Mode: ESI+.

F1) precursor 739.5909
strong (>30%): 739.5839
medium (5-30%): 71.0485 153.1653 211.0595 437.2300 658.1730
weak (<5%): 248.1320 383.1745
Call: Tentative composition C45H80NaO6+. This ion alone may not settle the call. tR 4.4 min.

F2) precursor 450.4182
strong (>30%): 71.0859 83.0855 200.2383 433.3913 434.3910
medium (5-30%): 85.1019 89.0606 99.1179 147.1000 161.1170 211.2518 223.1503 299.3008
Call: By mass alone: 89.0606 C4H9O2+, 85.1019 C6H13+, 83.0855 C6H11+, 71.0859 C5H11+. tR 4.9 min.

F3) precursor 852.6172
strong (>30%): 184.0760 [C12H10NO+] 355.0647 852.6144 [C48H87NO9P+ (precursor)]
medium (5-30%): 295.2299 [C21H29N+•] 321.2790 [C21H37O2+] 386.2728 445.1133 503.1195 618.3749 [C31H57NO9P+] 619.4760 735.8129 793.4867
Call: Tentative composition C48H87NO9P+. tR 5.1 min.

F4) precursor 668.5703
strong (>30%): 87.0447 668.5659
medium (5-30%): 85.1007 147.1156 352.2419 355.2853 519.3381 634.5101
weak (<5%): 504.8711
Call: By mass alone: 87.0447 C4H7O2+, 85.1007 C6H13+. tR 5.1 min.

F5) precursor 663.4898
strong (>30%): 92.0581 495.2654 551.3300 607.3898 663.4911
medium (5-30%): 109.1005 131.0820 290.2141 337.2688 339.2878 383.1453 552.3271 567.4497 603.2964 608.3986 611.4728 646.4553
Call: Mass differences fit NH3 to 646.4553. By mass alone: 109.1005 C8H13+. tR 5.5 min.

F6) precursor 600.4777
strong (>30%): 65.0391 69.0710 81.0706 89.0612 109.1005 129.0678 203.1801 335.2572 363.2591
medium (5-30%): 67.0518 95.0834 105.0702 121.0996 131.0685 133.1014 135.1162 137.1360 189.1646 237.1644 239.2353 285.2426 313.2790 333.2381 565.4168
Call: By mass alone: 135.1162 C10H15+, 133.1014 C10H13+, 109.1005 C8H13+, 105.0702 C8H9+, 81.0706 C6H9+, 65.0391 C5H5+. tR 5.8 min.

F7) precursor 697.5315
strong (>30%): 697.5261 [C37H75N2NaO6P+ (precursor)]
medium (5-30%): 86.0956 [C5H12N+] 475.2978 529.3787 [C28H54N2O5P+] 638.4509 [C34H66NNaO6P+ loss of C3H9N]
weak (<5%): 337.2690
Call: Probably SM 32:1;O2, C37H75N2O6P, as [M+Na]+. tR 5.8 min.

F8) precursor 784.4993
strong (>30%): 784.4911 [C43H72NNaO8P+ (precursor)]
medium (5-30%): 153.0677 164.0081 [C2H8NNaO4P+] 184.0749 [C12H10NO+] 599.5013
weak (<5%): 766.5333
Call: Tentative composition C43H72NNaO8P+. This ion alone may not settle the call. tR 6.0 min.

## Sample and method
MS platform: 6560 Q-TOF LC/MS
Study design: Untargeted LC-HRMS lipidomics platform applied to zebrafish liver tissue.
Run type: pooled QC
Project: Lipidomics of zebrafish liver tissues
Keywords: lipidomics
